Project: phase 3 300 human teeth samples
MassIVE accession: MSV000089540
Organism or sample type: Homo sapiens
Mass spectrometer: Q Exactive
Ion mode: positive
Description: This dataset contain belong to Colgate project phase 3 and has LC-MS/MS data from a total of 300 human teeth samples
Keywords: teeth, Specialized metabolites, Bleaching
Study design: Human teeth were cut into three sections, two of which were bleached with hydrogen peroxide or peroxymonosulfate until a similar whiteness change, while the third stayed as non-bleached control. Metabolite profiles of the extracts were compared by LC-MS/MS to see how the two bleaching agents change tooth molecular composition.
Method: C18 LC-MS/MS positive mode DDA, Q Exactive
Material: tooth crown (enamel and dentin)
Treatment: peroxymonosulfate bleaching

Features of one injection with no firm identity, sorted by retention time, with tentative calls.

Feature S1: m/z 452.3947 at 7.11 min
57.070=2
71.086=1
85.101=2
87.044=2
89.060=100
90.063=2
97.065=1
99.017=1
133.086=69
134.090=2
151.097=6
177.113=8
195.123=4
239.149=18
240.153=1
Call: Likely CCCCCCCCCCCCCCOCCOCCOCCOCCOCCO or a close isomer (C24H50O6, [M+NH4]+). Class: Organooxygen compounds.
Possible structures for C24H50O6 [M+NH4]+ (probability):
CCCCCCCCCCCCCCOCCOCCOCCOCCOCCO 0.74
something else 0.26
Peak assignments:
239.149 = C10H23O6+
195.123 = C8H19O5+
151.097 = C6H15O4+

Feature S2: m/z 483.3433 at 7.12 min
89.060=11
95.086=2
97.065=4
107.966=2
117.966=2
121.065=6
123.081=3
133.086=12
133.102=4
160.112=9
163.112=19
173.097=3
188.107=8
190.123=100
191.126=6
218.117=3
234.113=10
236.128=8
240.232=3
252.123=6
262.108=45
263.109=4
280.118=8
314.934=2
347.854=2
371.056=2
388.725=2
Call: Tentative composition C26H47N2O6+. Another ion of the same compound would help confirm this.
Peak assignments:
262.108 = C14H16NO4+
252.123 = C13H18NO4+
236.128 = C13H18NO3+
234.113 = C13H16NO3+
190.123 = C12H16NO+
188.107 = C12H14NO+
163.112 = C11H15O+
160.112 = C11H14N+
133.102 = C10H13+
121.065 = C8H9O+

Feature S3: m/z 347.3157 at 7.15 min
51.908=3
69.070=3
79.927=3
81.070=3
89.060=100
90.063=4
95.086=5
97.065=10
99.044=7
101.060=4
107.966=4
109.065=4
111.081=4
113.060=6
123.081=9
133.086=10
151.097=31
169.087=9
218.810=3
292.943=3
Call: Tentatively 2-[2-(2-tetradecoxyethoxy)ethoxy]ethanol, CCCCCCCCCCCCCCOCCOCCOCCO or a related isomer (C20H42O4, [M+H]+). Class: Organooxygen compounds.
Possible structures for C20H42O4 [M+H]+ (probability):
2-[2-(2-tetradecoxyethoxy)ethoxy]ethanol, CCCCCCCCCCCCCCOCCOCCOCCO 0.55
something else 0.45
Peak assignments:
151.097 = C6H15O4+
113.060 = C6H9O2+
99.044 = C5H7O2+
97.065 = C6H9O+
95.086 = C7H11+

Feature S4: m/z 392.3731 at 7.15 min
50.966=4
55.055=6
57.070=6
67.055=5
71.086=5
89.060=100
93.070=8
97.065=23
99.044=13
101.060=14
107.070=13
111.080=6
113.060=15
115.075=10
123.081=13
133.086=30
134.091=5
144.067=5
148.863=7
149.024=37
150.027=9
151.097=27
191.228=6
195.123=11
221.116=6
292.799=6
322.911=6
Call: Tentatively 2-[2-(2-hexadecoxyethoxy)ethoxy]ethanol, CCCCCCCCCCCCCCCCOCCOCCOCCO or a related isomer (C22H46O4, [M+NH4]+). A better scan would help confirm this.
Possible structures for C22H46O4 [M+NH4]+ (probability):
2-[2-(2-hexadecoxyethoxy)ethoxy]ethanol, CCCCCCCCCCCCCCCCOCCOCCOCCO 0.55
something else 0.45
Peak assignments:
151.097 = C6H15O4+
115.075 = C6H11O2+
113.060 = C6H9O2+
111.080 = C7H11O+
107.070 = C4H11O3+
101.060 = C5H9O2+
99.044 = C5H7O2+
97.065 = C6H9O+
93.070 = C7H9+
71.086 = C5H11+
67.055 = C5H7+
57.070 = C4H9+
55.055 = C4H7+

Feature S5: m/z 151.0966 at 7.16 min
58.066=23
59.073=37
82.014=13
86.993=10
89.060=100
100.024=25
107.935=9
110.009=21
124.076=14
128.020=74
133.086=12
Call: Likely Triethylene glycol, OCCOCCOCCO (C6H14O4, [M+H]+). Much of the strong signal is not assigned to this ion.

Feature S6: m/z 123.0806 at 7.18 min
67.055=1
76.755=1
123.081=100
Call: Ion formula C8H11O+; adduct and structure open. A better scan would help confirm this.
Possible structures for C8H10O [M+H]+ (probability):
octa-1,7-dien-5-yn-3-ol, C=CC#CCC(O)C=C 0.05
2-cyclopent-2-en-1-ylprop-2-enal, C=C(C=O)C1C=CCC1 0.05
something else 0.90
Peak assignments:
67.055 = C5H7+ (loss of C3H4O)

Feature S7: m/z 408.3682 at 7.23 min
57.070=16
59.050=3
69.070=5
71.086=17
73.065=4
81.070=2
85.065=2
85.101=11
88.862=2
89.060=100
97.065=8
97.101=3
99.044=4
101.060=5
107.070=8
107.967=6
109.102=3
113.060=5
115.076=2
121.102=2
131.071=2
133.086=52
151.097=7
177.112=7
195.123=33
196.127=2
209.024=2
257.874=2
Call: Tentatively 2-[2-[2-(2-tetradecoxyethoxy)ethoxy]ethoxy]ethanol, CCCCCCCCCCCCCCOCCOCCOCCOCCO or a related isomer (C22H46O5, [M+NH4]+).
Possible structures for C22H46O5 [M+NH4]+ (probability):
2-[2-[2-(2-tetradecoxyethoxy)ethoxy]ethoxy]ethanol, CCCCCCCCCCCCCCOCCOCCOCCOCCO 0.62
something else 0.38
Peak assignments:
195.123 = C8H19O5+
151.097 = C6H15O4+
113.060 = C6H9O2+
107.070 = C4H11O3+
101.060 = C5H9O2+
99.044 = C5H7O2+
97.065 = C6H9O+
85.101 = C6H13+
73.065 = C4H9O+
71.086 = C5H11+
69.070 = C5H9+
57.070 = C4H9+

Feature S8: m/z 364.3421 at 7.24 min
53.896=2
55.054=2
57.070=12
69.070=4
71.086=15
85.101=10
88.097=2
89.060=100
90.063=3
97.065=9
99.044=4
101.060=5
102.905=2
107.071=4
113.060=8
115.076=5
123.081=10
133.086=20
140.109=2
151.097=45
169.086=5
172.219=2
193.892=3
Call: Tentatively 2-[2-(2-tetradecoxyethoxy)ethoxy]ethanol, CCCCCCCCCCCCCCOCCOCCOCCO or a related isomer (C20H42O4, [M+NH4]+). Class: Organooxygen compounds.
Possible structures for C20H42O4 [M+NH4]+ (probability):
2-[2-(2-tetradecoxyethoxy)ethoxy]ethanol, CCCCCCCCCCCCCCOCCOCCOCCO 0.61
something else 0.39
Peak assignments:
151.097 = C6H15O4+
115.076 = C6H11O2+
113.060 = C6H9O2+
107.071 = C4H11O3+
101.060 = C5H9O2+
99.044 = C5H7O2+
97.065 = C6H9O+
85.101 = C6H13+
71.086 = C5H11+
57.070 = C4H9+

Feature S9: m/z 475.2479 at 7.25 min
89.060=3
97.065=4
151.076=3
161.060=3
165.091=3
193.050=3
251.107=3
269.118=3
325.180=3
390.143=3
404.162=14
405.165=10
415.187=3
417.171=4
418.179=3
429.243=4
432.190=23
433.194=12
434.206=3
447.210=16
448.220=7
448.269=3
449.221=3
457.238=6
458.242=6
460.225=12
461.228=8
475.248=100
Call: Mass differences fit H2O to 457.238, CH2O2 to 429.243. Small ions: 97.065 C6H9O+, 89.060 C4H9O2+. No formula scored well. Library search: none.

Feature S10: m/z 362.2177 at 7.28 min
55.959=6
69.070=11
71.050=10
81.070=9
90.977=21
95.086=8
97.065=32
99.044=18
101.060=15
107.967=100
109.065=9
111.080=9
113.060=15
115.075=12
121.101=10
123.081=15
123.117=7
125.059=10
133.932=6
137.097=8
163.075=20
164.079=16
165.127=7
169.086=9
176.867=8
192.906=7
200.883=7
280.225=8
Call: Tentative composition C17H32NO7+.
Peak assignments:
169.086 = C9H13O3+
165.127 = C11H17O+
163.075 = C10H11O2+
137.097 = C9H13O+
125.059 = C7H9O2+
123.117 = C9H15+
121.101 = C9H13+
115.075 = C6H11O2+
113.060 = C6H9O2+
111.080 = C7H11O+
109.065 = C7H9O+
101.060 = C5H9O2+
99.044 = C5H7O2+
97.065 = C6H9O+
95.086 = C7H11+
81.070 = C6H9+
71.050 = C4H7O+
69.070 = C5H9+

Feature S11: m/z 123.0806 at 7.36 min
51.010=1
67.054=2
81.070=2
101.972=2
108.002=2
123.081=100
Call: C8H11O+; most likely C8H10O as [M+H]+. No structure assigned.

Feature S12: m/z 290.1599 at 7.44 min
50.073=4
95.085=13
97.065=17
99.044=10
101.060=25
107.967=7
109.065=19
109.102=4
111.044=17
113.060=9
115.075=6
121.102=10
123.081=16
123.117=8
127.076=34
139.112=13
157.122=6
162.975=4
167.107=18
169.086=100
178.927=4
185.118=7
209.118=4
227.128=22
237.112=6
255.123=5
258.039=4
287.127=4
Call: C13H24NO6+; most likely C13H20O6 as [M+NH4]+. No structure assigned.
Possible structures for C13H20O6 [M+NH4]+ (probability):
6,8-dioxotridecanedioic acid, O=C(O)CCCCC(=O)CC(=O)CCCCC(=O)O 0.05
CCC1CC(=O)OC(C)CC(=O)OC(C)CC(=O)O1 0.03
CC(C)(CC(=O)CC(=O)CC(C)(C)C(=O)O)C(=O)O (in silico) 0.03
something else 0.89
Peak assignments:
255.123 = C13H19O5+ (loss of H2O + NH3)
237.112 = C13H17O4+ (loss of 2 H2O + NH3)
227.128 = C12H19O4+ (loss of CH5NO2)
185.118 = C10H17O3+
169.086 = C9H13O3+
167.107 = C10H15O2+
157.122 = C9H17O2+
139.112 = C9H15O+
127.076 = C7H11O2+
123.117 = C9H15+
121.102 = C9H13+
115.075 = C6H11O2+
113.060 = C6H9O2+
111.044 = C6H7O2+
109.065 = C7H9O+
101.060 = C5H9O2+
99.044 = C5H7O2+
97.065 = C6H9O+
95.085 = C7H11+

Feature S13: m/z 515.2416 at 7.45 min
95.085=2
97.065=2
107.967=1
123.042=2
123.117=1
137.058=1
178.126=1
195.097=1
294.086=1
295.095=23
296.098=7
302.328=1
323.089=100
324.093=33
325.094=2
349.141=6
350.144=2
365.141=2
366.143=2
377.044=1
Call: Tentative composition C30H36NaO6+. Another ion of the same compound would help confirm this.
Peak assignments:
349.141 = C20H22NaO4+
323.089 = C17H16NaO5+
295.095 = C16H16NaO4+

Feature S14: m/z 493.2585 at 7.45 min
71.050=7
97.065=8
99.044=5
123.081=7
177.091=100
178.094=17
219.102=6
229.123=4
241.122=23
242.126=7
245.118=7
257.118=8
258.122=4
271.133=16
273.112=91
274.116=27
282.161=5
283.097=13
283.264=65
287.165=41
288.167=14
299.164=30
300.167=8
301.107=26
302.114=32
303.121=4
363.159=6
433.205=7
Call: Tentative composition C30H37O6+. A better scan would help confirm this.
Peak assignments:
363.159 = C23H23O4+
301.107 = C17H17O5+
299.164 = C19H23O3+
287.165 = C18H23O3+
283.097 = C17H15O4+
273.112 = C16H17O4+
271.133 = C17H19O3+
257.118 = C16H17O3+
245.118 = C15H17O3+
241.122 = C16H17O2+
229.123 = C15H17O2+
219.102 = C13H15O3+
177.091 = C11H13O2+
99.044 = C5H7O2+
97.065 = C6H9O+
71.050 = C4H7O+

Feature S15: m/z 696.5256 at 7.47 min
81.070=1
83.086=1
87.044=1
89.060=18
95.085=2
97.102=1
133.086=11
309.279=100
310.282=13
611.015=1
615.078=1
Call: Tentatively CCCCCCCCC=CCCCCCCCC(=O)OCCOCCOCCOCCOCCOCCOCCOCCOCCO or a related isomer (C36H70O11, [M+NH4]+). Class: Fatty Acyls.
Possible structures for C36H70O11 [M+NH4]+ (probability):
CCCCCCCCC=CCCCCCCCC(=O)OCCOCCOCCOCCOCCOCCOCCOCCOCCO 0.65
something else 0.35
Peak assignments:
309.279 = C20H37O2+
133.086 = C6H13O3+
89.060 = C4H9O2+

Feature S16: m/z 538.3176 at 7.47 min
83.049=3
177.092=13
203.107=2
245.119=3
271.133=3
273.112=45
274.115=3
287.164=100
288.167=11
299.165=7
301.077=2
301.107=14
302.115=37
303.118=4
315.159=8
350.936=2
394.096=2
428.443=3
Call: Ranked ion formulas (unconfirmed): C32H44NO6+ (score 0.69, explains 76%). Assuming C32H44NO6+: fragment formulas: 315.159 C19H23O4+, 301.107 C17H17O5+, 299.165 C19H23O3+, 287.164 C18H23O3+, 273.112 C16H17O4+, 177.092 C11H13O2+. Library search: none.

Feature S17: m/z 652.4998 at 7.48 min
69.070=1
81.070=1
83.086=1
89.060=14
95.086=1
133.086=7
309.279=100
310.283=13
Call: Tentatively CCCCCCCCC=CCCCCCCCC(=O)OCCOCCOCCOCCOCCOCCOCCOCCO or a related isomer (C34H66O10, [M+NH4]+). Class: Fatty Acyls.
Possible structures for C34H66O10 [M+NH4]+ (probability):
CCCCCCCCC=CCCCCCCCC(=O)OCCOCCOCCOCCOCCOCCOCCOCCO 0.59
something else 0.41
Peak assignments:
309.279 = C20H37O2+

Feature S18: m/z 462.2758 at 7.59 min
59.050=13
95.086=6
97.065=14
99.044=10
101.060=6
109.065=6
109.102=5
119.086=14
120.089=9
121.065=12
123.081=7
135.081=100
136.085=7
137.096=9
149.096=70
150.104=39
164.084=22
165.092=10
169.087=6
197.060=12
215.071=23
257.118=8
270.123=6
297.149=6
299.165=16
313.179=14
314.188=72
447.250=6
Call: Ranked ion formulas (unconfirmed): C28H36N3O3+ (score 0.57, explains 100%). Top candidate: [M+H]+ of C28H35N3O3. Assuming C28H36N3O3+: assigned ions: 314.188 C18H24N3O2+, 299.165 C19H23O3+, 297.149 C19H21O3+, 270.123 C15H16N3O2+, 257.118 C16H17O3+, 215.071 C13H11O3+, 197.060 C13H9O2+, 169.087 C9H13O3+, 165.092 C10H13O2+, 149.096 C10H13O+, 137.096 C9H13O+, 135.081 C9H11O+, 121.065 C8H9O+, 119.086 C9H11+, 109.102 C8H13+, 109.065 C7H9O+, 101.060 C5H9O2+, 99.044 C5H7O2+, 97.065 C6H9O+, 95.086 C7H11+, 59.050 C3H7O+. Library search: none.

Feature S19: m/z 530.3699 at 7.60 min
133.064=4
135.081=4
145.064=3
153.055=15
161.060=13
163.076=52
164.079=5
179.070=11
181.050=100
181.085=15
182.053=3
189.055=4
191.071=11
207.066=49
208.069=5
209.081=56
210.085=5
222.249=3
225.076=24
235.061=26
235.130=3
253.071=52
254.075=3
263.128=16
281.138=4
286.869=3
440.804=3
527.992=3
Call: C28H52NO8+; most likely C28H48O8 as [M+NH4]+. No structure assigned.
Peak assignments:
281.138 = C15H21O5+
263.128 = C15H19O4+
253.071 = C12H13O6+
235.061 = C12H11O5+
225.076 = C11H13O5+
209.081 = C11H13O4+
207.066 = C11H11O4+
191.071 = C11H11O3+
181.085 = C10H13O3+
181.050 = C9H9O4+
179.070 = C10H11O3+
163.076 = C10H11O2+
161.060 = C10H9O2+
153.055 = C8H9O3+
135.081 = C9H11O+
